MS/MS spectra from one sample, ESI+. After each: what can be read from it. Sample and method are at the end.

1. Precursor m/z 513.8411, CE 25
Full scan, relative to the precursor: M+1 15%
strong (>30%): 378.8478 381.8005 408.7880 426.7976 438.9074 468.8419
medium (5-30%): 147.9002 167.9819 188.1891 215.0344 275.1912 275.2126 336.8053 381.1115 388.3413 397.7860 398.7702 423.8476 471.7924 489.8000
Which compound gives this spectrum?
Likely inorganic or metal-containing ion. RT 1890 s.

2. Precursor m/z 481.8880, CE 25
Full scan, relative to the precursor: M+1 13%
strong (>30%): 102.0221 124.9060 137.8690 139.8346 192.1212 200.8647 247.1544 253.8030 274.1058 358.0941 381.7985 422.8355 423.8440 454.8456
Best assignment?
Likely inorganic or metal-containing ion. RT 1886 s.

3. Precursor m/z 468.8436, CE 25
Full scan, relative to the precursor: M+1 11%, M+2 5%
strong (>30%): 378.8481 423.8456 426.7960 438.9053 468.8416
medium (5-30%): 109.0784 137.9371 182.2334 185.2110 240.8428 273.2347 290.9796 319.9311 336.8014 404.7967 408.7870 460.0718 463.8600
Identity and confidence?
Likely inorganic or metal-containing ion. RT 1885 s.

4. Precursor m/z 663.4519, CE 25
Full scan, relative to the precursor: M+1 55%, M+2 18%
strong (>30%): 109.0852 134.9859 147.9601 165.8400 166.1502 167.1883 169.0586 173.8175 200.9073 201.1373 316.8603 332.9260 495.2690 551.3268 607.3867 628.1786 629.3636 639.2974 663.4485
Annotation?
Composition C42H64O4P+; not identified further. A better scan would help confirm this. Some main peaks are unassigned, so the spectrum may be mixed. RT 1883 s.

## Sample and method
Species: Hevea confusa
Instrument: Thermo LTQ XL
Sample: material: latex; method: positive mode, reversed phase C18; species: H. confusa; sample source: Latex
Project: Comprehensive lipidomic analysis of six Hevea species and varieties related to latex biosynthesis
